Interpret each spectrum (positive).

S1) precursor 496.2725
58.0663(50) <C3H8N+>,
69.0709(17) <C5H9+>,
71.0866(9) <C5H11+>,
83.0864(9) <C6H11+>,
87.0450(14) <C4H7O2+>,
89.0607(14),
100.1130(12) <C6H14N+>,
105.0705(16) <C8H9+>,
122.0275(17) <C3H8NO2S+>,
130.0504(9) <C5H8NO3+>,
132.0119(76) <C4H6NO2S+>,
143.0710(12),
149.1327(14) <C11H17+>,
164.0380(10) <C5H10NO3S+>,
191.1072(9) <C12H15O2+>,
315.2321(46) <C21H31O2+>,
316.2352(10),
318.7938(12),
336.8027(17),
339.2918(9) <C21H39O3+>,
355.2634(64) <C24H35O2+>,
356.2663(20),
357.2790(100) <C24H37O2+>,
381.8008(9),
390.2470(12) <C23H36NO2S+>,
408.4213(13),
426.7992(11),
436.2516(32) <C24H38NO4S+ loss of C2H4O2>
ID: Best ion formula, uncertain: C26H42NO6S+. RT 13.6 min.

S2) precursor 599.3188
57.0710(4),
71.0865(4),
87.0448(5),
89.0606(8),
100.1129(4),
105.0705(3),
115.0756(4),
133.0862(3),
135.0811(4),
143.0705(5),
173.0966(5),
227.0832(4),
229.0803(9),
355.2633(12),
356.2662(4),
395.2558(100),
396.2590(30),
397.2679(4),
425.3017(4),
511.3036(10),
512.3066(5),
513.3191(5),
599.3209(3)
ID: Fragments with one fitting formula: 89.0606 C4H9O2+, 87.0448 C4H7O2+. RT 13.6 min.

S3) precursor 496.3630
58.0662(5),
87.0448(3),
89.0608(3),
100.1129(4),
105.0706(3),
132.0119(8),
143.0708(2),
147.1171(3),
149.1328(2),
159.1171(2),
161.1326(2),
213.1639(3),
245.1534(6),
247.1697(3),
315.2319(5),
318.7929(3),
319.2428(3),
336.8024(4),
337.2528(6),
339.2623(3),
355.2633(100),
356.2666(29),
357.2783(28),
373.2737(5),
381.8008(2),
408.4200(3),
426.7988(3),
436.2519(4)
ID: Likely formula C28H46O6 ([M+NH4]+, ion C28H50NO6+). Much of the strong signal is not assigned to this ion. RT 13.6 min.

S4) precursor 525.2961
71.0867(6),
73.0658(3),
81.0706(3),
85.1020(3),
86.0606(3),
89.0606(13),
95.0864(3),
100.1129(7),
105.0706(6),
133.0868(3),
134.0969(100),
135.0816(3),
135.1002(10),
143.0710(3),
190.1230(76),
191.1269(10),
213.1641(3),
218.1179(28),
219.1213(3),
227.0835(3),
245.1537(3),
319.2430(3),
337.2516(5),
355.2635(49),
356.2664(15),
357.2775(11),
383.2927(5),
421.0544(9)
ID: Fragments with one fitting formula: 134.0969 C9H12N+, 105.0706 C8H9+, 100.1129 C6H14N+, 89.0606 C4H9O2+. RT 13.7 min.

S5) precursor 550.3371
73.0293(13) <C3H5O2+>,
73.0657(13) <C4H9O+>,
86.0610(22) <C4H8NO+>,
89.0607(23),
100.1128(18) <C6H14N+>,
101.0607(14) <C5H9O2+>,
105.0706(15) <C8H9+>,
107.0859(12) <C8H11+>,
109.1019(12) <C8H13+>,
115.0758(13) <C6H11O2+>,
121.1019(13) <C9H13+>,
145.1012(12) <C11H13+>,
159.1174(13) <C12H15+>,
161.1328(14) <C12H17+>,
213.1641(12) <C16H21+>,
215.1788(14),
227.0829(13),
245.1538(23) <C16H21O2+>,
319.2432(23),
321.2593(13) <C24H33+>,
337.2529(44) <C24H33O+>,
339.2679(22) <C24H35O+>,
355.2633(100) <C24H35O2+>,
356.2666(14),
357.2793(89) <C24H37O2+>,
358.2831(20),
427.3208(70) <C28H43O3+>,
428.3199(27)
ID: Best ion formula, uncertain: C30H48NO8+. RT 13.7 min.

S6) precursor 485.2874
57.0709(5) <C4H9+>,
69.0708(6) <C5H9+>,
71.0864(9) <C5H11+>,
81.0708(12) <C6H9+>,
83.0862(5) <C6H11+>,
85.1019(5) <C6H13+>,
89.0605(27),
90.0921(4),
95.0863(16) <C7H11+>,
97.1019(4) <C7H13+>,
100.1128(19),
101.0605(6) <C5H9O2+>,
105.0703(5) <C8H9+>,
109.1018(17) <C8H13+>,
115.0759(17) <C6H11O2+>,
123.1172(6) <C9H15+>,
129.0550(6) <C6H9O3+>,
133.0864(11),
135.1171(4) <C10H15+>,
170.0445(5),
213.1283(7) <C15H17O+>,
239.1067(4) <C16H15O2+>,
293.1536(5),
318.1487(9),
320.1644(4),
355.2632(5),
397.2714(100) <C24H38NaO3+ loss of C3H4O3>,
398.2746(31)
ID: Best ion formula, uncertain: C27H42NaO6+. Class: Steroids and steroid derivatives. Another ion of the same compound would help confirm this. RT 13.7 min.

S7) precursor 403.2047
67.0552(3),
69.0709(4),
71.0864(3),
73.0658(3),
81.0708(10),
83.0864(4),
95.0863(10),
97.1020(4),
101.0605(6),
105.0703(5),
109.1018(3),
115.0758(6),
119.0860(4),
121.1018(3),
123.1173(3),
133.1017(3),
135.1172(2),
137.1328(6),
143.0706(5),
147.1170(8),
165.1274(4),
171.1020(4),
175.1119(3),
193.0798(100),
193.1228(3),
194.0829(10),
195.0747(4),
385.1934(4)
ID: Tentative formulas, best first: C22H31N2O3S+ 0.81. If right, neutral C22H30N2O3S, [M+H]+. If C22H31N2O3S+: fragments: 193.0798 C10H13N2S+, 147.1170 C11H15+, 137.1328 C10H17+, 115.0758 C6H11O2+, 105.0703 C8H9+, 101.0605 C5H9O2+, 95.0863 C7H11+, 81.0708 C6H9+, 69.0709 C5H9+. RT 13.7 min.

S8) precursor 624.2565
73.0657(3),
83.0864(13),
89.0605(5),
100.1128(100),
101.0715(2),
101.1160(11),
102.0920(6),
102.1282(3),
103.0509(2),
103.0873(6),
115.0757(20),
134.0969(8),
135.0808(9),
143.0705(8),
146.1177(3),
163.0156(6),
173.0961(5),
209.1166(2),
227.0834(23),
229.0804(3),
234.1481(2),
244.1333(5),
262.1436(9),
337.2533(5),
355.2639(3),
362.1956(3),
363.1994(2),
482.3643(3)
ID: Fragments with one fitting formula: 135.0808 C9H11O+, 134.0969 C9H12N+, 115.0757 C6H11O2+, 103.0873 C4H11N2O+, 102.0920 C5H12NO+, 100.1128 C6H14N+, 83.0864 C6H11+. RT 13.7 min.

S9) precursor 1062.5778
134.0969(57) <C9H12N+>,
135.1002(4),
180.1021(5) <C10H14NO2+>,
216.1386(2),
234.1488(22) <C14H20NO2+>,
235.1522(3),
244.1332(14) <C15H18NO2+>,
262.1438(100) <C15H20NO3+>,
263.1470(14),
280.1543(3),
362.1960(71),
363.1993(15),
395.2328(9),
396.2362(2),
423.2281(4),
523.2802(10),
524.2831(4)
ID: Best ion formula, uncertain: C60H80N5O12+. RT 13.8 min.

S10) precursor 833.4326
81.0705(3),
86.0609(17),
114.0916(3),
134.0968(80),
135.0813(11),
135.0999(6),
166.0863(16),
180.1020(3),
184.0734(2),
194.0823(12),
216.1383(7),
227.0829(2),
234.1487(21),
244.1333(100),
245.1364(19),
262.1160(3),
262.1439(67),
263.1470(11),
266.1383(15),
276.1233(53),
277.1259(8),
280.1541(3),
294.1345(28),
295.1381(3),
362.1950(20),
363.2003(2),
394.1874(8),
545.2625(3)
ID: Fragments with one fitting formula: 135.0813 C9H11O+, 134.0968 C9H12N+, 86.0609 C4H8NO+. RT 13.8 min.

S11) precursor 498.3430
81.0708(4) <C6H9+>,
87.0449(14) <C4H7O2+>,
89.0606(10),
91.0550(6) <C7H7+>,
95.0865(4) <C7H11+>,
100.1128(8),
105.0706(37) <C8H9+>,
109.1019(4) <C8H13+>,
115.0758(4) <C6H11O2+>,
134.0967(8),
135.0812(8) <C9H11O+>,
135.1172(5) <C10H15+>,
143.0706(5),
161.1329(4) <C12H17+>,
208.1337(14) <C12H18NO2+>,
215.1795(4) <C16H23+>,
221.1541(4) <C14H21O2+>,
227.0839(10),
247.1696(6) <C16H23O2+>,
261.1852(4),
275.2021(4) <C18H27O2+>,
321.2579(5) <C24H33+>,
339.2682(10) <C24H35O+>,
355.2631(10) <C24H35O2+>,
356.2656(6),
357.2789(100) <C24H37O2+>,
358.2824(31),
408.4193(5)
ID: Likely formula C27H44O7 ([M+NH4]+, ion C27H48NO7+). Class: Steroids and steroid derivatives. RT 13.8 min.

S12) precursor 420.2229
55.0555(2),
57.0711(7) <C4H9+>,
69.0709(5) <C5H9+>,
71.0866(17) <C5H11+>,
73.0658(15) <C4H9O+>,
83.0865(3),
85.1021(6) <C6H13+>,
95.0864(6) <C7H11+>,
97.1019(2),
99.0451(2),
100.1129(8),
101.0605(38) <C5H9O2+>,
105.0706(6) <C8H9+>,
109.1019(3),
115.0758(70) <C6H11O2+>,
116.0793(5),
119.0862(2),
143.0706(100),
144.0741(7),
149.0237(11) <C8H5O3+>,
149.1331(2),
157.0863(2),
171.1024(2),
243.1225(21) <C12H19O5+>,
243.1603(4),
244.1274(3),
376.2593(23),
377.2635(4)
ID: Likely formula C19H30O9 ([M+NH4]+, ion C19H34NO9+). RT 13.8 min.

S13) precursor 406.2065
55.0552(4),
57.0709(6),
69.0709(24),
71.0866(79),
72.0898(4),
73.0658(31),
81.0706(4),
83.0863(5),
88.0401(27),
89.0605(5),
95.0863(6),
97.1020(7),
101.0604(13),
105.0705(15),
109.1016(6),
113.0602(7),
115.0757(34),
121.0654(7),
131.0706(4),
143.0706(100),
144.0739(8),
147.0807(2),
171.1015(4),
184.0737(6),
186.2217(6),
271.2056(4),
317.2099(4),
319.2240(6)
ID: Fragments with one fitting formula: 121.0654 C8H9O+, 115.0757 C6H11O2+, 113.0602 C6H9O2+, 109.1016 C8H13+, 105.0705 C8H9+, 101.0604 C5H9O2+, 97.1020 C7H13+, 95.0863 C7H11+, 89.0605 C4H9O2+, 88.0401 C3H6NO2+. RT 13.8 min.

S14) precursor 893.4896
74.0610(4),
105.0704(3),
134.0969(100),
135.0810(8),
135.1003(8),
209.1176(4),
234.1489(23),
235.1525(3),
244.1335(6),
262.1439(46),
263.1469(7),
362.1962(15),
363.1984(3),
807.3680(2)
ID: Fragments with one fitting formula: 135.0810 C9H11O+, 134.0969 C9H12N+. RT 13.8 min.

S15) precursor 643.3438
59.0503(4),
71.0867(4) <C5H11+>,
73.0660(3),
85.1023(3),
89.0606(11),
100.1130(9),
105.0705(11) <C8H9+>,
115.0758(5) <C6H11O2+>,
118.1229(6),
135.0814(6) <C9H11O+>,
143.0711(6),
173.0967(3),
183.0634(12) <C7H12NaO4+>,
209.1176(3),
395.2551(11),
396.2593(4),
465.2975(5) <C28H42NaO4+>,
466.3030(5),
467.3133(100) <C28H44NaO4+>,
468.3160(32),
469.3226(4),
555.3291(31) <C31H48NaO7+ loss of C3H4O3>,
556.3361(16),
557.2832(4),
557.3455(4) <C31H50NaO7+ loss of C3H2O3>
ID: Best ion formula, uncertain: C34H52NaO10+. A better scan would help confirm this. RT 13.8 min.

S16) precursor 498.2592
87.0449(10) <C4H7O2+>,
89.0606(8),
91.0551(35) <C7H7+>,
100.1128(8) <C6H14N+>,
105.0706(100) <C8H9+>,
106.0734(6),
132.0812(6) <C9H10N+>,
133.0876(5),
134.0968(34) <C9H12N+>,
135.0809(31) <C9H11O+>,
142.0867(6) <C7H12NO2+>,
163.0866(6) <C9H11N2O+>,
191.0817(11) <C10H11N2O2+>,
208.1335(78) <C12H18NO2+>,
209.1174(10) <C12H17O3+>,
209.1367(9),
215.1802(5) <C16H23+>,
227.0835(47),
244.1341(5) <C15H18NO2+>,
247.1696(5) <C16H23O2+>,
290.1754(5) <C17H24NO3+>,
303.1711(6) <C17H23N2O3+>,
321.2599(4) <C24H33+>,
339.2695(9) <C24H35O+>,
355.2643(11) <C24H35O2+>,
356.2666(5),
357.2789(86),
358.2821(22)
ID: Best ion formula, uncertain: C27H36N3O6+. RT 13.8 min.

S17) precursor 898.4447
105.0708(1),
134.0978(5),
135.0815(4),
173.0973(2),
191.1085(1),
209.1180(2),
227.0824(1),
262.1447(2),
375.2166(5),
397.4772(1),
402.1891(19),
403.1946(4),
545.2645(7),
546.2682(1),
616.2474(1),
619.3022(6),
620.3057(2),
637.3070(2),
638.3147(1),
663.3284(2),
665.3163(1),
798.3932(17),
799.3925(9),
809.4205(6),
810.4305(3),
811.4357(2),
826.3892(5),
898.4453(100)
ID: Fragments with one fitting formula: 135.0815 C9H11O+, 105.0708 C8H9+. RT 13.8 min.

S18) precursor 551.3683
81.0707(11) <C6H9+>,
86.0607(16) <C4H8NO+>,
89.0605(15),
90.0558(100) <C3H8NO2+>,
105.0706(15) <C8H9+>,
109.1018(11) <C8H13+>,
135.1173(13) <C10H15+>,
147.1169(13) <C11H15+>,
149.1328(19) <C11H17+>,
161.1326(19) <C12H17+>,
172.0971(21) <C8H14NO3+>,
173.0969(10) <C12H13O+>,
175.1489(21) <C13H19+>,
201.1646(25) <C15H21+>,
215.1795(21) <C16H23+>,
244.1333(11) <C15H18NO2+>,
319.2427(11),
321.2571(42),
322.2607(10),
337.2519(17),
339.2684(75) <C24H35O+>,
340.2725(18),
355.2632(33) <C24H35O2+>,
357.2791(85) <C24H37O2+>,
358.2820(28),
427.3208(17) <C28H43O3+>,
428.3170(100) <C27H42NO3+>,
429.3197(32)
ID: Best ion formula, uncertain: C30H51N2O7+. Class: Steroids and steroid derivatives. RT 13.9 min.

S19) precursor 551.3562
69.0709(19) <C5H9+>,
73.0659(15) <C4H9O+>,
86.0609(12),
90.0559(28),
95.0863(13) <C7H11+>,
100.1129(11),
105.0705(12) <C8H9+>,
107.0862(13) <C8H11+>,
134.0968(12),
159.1171(13) <C12H15+>,
161.1327(17) <C12H17+>,
201.1643(12) <C15H21+>,
213.1647(14) <C16H21+>,
215.1797(14) <C16H23+>,
227.1431(14) <C16H19O+>,
245.1545(21) <C16H21O2+>,
247.1699(12) <C16H23O2+>,
319.2435(25),
321.2580(21),
337.2520(43),
339.2688(29) <C24H35O+>,
355.2634(70) <C24H35O2+>,
356.2663(19),
357.2790(100) <C24H37O2+>,
358.2830(28),
427.3210(72) <C28H43O3+>,
428.3203(45),
429.3279(12)
ID: Best ion formula, uncertain: C31H51O8+. RT 14.0 min.

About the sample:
Source: Fusarium fujikuroi
Instrument: Q Exactive
Run details: medium: high-nitrogen ICI medium (60 mM NH4NO3); material: culture extract; treatment: conditioned medium of R. solanacearum GMI1000 (ralsolamycin producer)
Title: Fusarium
Keywords: Co-Culture 10% ICI 100% ICI
